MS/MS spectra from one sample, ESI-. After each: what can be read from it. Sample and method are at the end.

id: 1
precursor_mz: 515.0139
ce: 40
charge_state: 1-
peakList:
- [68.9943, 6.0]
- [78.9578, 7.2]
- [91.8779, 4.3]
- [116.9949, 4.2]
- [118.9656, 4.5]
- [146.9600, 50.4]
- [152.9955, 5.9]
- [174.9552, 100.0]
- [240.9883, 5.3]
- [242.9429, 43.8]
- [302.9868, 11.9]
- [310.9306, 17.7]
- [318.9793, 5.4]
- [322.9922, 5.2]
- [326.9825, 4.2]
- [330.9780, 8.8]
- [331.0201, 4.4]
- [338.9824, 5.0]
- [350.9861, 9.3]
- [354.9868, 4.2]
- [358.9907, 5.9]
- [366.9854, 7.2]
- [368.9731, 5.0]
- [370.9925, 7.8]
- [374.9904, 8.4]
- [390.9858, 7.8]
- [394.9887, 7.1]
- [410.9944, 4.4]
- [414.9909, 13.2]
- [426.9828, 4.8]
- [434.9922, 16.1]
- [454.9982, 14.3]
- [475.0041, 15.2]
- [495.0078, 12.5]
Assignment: Reads as inorganic or metal-containing ion. A better scan would help confirm this. (p = 0.78) The spectrum may be mixed. tR 410 s.

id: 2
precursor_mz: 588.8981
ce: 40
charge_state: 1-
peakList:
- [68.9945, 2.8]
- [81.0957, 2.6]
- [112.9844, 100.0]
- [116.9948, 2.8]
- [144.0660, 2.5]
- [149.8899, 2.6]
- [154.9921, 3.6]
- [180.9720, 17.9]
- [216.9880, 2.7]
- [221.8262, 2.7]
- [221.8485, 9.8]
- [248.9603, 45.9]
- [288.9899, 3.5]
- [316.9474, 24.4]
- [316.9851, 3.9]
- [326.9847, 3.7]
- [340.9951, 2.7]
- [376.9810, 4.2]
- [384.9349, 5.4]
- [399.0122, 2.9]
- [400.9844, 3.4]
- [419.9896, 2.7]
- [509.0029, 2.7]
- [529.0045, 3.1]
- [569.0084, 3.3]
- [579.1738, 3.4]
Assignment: Reads as inorganic or metal-containing ion. (p = 0.80). tR 408 s.

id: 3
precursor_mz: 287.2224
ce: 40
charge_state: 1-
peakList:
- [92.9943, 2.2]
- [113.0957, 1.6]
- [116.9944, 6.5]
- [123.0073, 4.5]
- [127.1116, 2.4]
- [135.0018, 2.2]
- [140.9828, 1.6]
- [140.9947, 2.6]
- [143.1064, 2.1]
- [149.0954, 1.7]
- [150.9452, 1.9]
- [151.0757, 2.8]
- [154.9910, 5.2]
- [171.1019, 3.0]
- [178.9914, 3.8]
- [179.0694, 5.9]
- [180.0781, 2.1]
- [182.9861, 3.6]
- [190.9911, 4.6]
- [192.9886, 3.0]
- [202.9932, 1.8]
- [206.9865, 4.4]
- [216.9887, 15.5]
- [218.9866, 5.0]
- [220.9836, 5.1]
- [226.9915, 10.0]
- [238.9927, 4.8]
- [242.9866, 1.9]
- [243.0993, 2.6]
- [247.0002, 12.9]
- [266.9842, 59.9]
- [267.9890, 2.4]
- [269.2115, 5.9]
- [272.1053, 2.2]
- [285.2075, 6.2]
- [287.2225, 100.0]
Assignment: Ion C16H31O4-, likely [M-H]- of C16H32O4; structure open. The spectrum may be mixed. tR 411 s.

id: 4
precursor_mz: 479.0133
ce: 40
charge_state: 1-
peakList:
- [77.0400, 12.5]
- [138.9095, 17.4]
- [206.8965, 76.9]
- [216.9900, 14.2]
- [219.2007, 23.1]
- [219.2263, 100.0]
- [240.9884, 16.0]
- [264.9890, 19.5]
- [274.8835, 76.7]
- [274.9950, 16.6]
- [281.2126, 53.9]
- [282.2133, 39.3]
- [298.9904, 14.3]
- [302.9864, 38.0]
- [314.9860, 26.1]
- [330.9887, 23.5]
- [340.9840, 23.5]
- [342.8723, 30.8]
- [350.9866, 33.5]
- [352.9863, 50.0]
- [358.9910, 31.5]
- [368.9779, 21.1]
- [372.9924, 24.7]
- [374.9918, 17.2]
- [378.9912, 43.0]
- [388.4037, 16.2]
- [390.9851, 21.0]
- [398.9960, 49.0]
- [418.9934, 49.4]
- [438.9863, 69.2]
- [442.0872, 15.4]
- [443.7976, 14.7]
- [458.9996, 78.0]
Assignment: Neutral losses: C2H4O2 to 418.9934. No confident formula. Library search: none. The spectrum may be mixed. tR 409 s.

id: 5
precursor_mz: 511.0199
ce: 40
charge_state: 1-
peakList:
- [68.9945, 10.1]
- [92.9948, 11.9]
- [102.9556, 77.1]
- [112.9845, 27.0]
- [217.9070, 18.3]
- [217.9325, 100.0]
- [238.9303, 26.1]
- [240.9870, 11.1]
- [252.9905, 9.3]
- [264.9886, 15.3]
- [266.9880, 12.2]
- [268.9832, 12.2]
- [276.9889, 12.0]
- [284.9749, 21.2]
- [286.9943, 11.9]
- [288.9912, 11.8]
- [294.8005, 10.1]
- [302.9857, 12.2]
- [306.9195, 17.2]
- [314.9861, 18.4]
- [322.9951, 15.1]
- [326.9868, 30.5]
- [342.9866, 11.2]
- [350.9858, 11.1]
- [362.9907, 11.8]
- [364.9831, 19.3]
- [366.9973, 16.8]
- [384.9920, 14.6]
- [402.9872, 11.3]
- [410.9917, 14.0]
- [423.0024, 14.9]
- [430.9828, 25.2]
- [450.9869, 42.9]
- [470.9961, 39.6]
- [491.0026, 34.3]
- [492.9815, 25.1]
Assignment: Reads as inorganic or metal-containing ion. A better scan would help confirm this. (p = 0.78) The spectrum may be mixed. tR 408 s.

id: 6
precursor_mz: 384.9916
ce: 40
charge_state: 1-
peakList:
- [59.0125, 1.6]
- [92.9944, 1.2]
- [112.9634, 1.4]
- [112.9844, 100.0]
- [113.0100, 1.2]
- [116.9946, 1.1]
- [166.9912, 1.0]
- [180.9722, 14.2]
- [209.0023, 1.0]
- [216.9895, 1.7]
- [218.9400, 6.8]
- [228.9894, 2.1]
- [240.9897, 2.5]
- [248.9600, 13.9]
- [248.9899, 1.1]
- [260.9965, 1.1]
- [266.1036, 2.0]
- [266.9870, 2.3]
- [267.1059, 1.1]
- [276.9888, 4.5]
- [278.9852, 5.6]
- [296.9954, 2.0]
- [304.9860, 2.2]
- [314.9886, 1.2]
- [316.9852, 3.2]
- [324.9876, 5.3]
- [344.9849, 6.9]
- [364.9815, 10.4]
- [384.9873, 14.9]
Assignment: Reads as inorganic or metal-containing ion. A better scan would help confirm this. (p = 0.78) The spectrum may be mixed. tR 409 s.

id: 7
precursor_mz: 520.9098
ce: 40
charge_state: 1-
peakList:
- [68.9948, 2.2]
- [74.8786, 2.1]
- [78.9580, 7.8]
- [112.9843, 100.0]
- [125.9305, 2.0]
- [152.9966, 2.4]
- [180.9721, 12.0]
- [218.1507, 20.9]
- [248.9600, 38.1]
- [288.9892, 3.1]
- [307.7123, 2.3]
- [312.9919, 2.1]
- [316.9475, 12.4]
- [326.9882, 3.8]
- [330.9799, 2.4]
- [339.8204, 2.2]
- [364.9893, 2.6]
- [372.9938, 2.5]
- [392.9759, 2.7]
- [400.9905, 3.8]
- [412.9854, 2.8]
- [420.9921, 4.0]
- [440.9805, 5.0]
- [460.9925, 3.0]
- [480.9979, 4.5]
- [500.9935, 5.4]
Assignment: Reads as inorganic or metal-containing ion. (p = 0.80). tR 410 s.

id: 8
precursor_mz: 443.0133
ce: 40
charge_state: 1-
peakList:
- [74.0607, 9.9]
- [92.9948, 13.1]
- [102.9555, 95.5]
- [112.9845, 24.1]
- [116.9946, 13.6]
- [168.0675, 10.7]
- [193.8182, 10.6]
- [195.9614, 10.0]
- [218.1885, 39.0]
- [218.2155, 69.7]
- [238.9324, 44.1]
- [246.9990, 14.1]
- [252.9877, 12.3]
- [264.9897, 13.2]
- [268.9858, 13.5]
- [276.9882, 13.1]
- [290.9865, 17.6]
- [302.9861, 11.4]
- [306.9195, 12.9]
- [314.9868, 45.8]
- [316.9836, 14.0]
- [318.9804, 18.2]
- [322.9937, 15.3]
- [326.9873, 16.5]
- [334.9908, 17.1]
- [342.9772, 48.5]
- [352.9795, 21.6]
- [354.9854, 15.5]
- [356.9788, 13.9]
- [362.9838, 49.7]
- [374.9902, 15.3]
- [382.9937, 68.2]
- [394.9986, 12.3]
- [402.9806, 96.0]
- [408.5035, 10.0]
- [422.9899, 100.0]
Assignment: Neutral losses: C2H4O2 to 382.9937. No confident formula. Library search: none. The spectrum may be mixed. tR 410 s.

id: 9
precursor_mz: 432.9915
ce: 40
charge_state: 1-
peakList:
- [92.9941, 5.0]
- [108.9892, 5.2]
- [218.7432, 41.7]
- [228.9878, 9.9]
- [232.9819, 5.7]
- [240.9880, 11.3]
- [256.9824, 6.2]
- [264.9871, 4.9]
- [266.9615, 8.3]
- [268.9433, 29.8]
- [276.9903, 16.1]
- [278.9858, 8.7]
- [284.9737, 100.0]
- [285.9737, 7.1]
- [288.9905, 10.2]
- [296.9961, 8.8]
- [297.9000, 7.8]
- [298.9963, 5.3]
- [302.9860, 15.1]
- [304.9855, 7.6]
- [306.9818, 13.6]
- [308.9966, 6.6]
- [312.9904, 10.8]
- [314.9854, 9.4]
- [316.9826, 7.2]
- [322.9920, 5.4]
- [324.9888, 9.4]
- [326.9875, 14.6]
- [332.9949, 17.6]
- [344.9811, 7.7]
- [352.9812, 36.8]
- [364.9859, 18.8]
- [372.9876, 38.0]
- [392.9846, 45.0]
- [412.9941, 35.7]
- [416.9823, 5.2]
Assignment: Reads as metal adduct ion. (p = 0.60) The spectrum may be mixed. tR 412 s.

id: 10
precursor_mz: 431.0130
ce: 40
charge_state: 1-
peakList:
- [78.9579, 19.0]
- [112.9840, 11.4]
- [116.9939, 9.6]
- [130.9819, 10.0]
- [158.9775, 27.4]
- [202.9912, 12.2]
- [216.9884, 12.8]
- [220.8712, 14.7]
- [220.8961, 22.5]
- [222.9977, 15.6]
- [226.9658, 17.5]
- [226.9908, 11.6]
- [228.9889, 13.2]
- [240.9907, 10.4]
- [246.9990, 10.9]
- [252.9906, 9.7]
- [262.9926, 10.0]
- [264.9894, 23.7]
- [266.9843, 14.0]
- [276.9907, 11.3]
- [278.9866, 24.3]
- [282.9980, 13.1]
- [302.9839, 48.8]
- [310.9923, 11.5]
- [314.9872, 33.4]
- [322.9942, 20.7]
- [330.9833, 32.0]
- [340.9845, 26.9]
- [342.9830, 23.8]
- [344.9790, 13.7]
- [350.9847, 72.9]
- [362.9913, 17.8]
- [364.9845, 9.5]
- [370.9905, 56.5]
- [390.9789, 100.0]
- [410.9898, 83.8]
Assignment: Neutral losses: C2H4O2 to 370.9905. Ranked ion formulas (unconfirmed): C16H16ClN2O6S2-, score 0.25; C19H13Cl2N4O2S-, score 0.11. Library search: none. The spectrum may be mixed. tR 409 s.

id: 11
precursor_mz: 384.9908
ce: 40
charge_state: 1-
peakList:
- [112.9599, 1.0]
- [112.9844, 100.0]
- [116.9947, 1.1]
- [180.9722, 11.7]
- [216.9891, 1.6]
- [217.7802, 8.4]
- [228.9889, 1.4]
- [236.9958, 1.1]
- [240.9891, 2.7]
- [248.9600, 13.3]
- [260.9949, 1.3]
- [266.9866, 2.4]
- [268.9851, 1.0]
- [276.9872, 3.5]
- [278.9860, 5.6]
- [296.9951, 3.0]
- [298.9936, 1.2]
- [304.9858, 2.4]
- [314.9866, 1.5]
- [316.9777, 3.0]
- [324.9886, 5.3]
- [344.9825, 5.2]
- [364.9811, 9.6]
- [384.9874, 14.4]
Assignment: Reads as inorganic or metal-containing ion. A better scan would help confirm this. (p = 0.78) The spectrum may be mixed. tR 409 s.

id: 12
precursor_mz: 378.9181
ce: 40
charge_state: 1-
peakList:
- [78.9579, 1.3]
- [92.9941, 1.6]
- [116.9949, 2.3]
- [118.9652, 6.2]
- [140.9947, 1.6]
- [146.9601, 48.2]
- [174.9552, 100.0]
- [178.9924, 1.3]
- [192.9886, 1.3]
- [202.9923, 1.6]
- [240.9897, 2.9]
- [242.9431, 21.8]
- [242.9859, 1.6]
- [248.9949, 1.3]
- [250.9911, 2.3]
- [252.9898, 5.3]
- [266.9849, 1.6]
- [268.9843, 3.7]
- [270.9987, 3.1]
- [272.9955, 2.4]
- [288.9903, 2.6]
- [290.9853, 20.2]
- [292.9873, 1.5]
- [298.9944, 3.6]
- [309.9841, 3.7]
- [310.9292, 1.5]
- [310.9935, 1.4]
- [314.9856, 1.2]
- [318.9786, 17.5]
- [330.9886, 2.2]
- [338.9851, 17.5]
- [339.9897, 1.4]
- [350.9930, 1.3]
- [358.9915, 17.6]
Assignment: Reads as inorganic or metal-containing ion. A better scan would help confirm this. (p = 0.78). tR 411 s.

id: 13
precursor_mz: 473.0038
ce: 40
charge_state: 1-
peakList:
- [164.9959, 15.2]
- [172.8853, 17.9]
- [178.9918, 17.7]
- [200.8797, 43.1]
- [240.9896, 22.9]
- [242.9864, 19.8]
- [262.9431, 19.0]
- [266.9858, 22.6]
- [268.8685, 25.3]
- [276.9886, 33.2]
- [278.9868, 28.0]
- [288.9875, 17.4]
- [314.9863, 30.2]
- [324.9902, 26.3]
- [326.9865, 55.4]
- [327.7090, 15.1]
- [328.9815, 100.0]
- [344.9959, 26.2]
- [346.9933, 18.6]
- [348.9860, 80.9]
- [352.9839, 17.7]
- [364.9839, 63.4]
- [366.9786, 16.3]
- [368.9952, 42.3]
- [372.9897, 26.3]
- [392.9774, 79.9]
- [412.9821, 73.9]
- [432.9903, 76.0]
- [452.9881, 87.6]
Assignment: Reads as metal adduct ion. A better scan would help confirm this. (p = 0.72). tR 408 s.

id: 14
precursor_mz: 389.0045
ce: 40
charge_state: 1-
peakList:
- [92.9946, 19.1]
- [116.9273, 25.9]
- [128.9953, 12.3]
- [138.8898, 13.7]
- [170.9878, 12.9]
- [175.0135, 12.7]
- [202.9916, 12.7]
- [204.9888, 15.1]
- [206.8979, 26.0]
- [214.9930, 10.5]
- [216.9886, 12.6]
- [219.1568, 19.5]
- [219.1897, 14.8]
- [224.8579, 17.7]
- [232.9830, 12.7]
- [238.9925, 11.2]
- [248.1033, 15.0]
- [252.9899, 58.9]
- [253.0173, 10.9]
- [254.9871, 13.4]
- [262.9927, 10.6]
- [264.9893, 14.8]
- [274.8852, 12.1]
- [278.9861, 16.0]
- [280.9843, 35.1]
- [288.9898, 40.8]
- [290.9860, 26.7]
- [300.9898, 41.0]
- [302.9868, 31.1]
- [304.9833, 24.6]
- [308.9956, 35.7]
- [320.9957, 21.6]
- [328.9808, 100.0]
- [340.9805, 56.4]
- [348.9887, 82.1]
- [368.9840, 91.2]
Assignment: Reads as inorganic or metal-containing ion. A better scan would help confirm this. (p = 0.78) The spectrum may be mixed. tR 412 s.

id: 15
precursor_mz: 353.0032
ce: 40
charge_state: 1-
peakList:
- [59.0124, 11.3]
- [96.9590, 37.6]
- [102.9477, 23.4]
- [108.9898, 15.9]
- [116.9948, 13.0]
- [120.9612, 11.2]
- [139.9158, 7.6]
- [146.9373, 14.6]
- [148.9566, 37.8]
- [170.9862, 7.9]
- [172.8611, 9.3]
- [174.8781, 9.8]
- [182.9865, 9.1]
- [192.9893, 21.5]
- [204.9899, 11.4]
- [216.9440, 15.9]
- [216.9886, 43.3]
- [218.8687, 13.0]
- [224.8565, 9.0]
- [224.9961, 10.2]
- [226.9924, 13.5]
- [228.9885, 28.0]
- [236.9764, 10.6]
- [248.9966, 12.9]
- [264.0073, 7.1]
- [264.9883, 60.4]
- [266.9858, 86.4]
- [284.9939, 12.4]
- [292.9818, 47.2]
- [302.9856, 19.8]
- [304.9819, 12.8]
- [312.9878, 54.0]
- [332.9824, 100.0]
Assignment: Neutral losses: C2H4O2 to 292.9818. No confident formula. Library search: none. The spectrum may be mixed. tR 410 s.

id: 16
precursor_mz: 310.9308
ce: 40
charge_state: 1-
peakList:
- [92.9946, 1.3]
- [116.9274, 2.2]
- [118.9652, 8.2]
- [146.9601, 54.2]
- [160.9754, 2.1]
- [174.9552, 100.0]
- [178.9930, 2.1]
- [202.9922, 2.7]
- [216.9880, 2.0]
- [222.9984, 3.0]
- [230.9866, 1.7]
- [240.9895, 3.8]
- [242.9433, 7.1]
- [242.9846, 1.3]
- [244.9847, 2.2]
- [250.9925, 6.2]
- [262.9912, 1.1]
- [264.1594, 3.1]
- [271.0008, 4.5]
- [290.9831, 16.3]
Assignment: Reads as inorganic or metal-containing ion. A better scan would help confirm this. (p = 0.78). tR 409 s.

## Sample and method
Sample origin: Edwardsiella tarda
Acquired on: Agilent 6470A
Run details: treatment: exogenous L-arginine; time: 5 h; strain: ATCC 15947; material: Bacterial cells; medium: M9 minimal medium; chromatography: Normal phase; Agilent ZORBAX Eclipse Plus C18 (100 x 2.1 mm, 3.5 µm)
Dataset: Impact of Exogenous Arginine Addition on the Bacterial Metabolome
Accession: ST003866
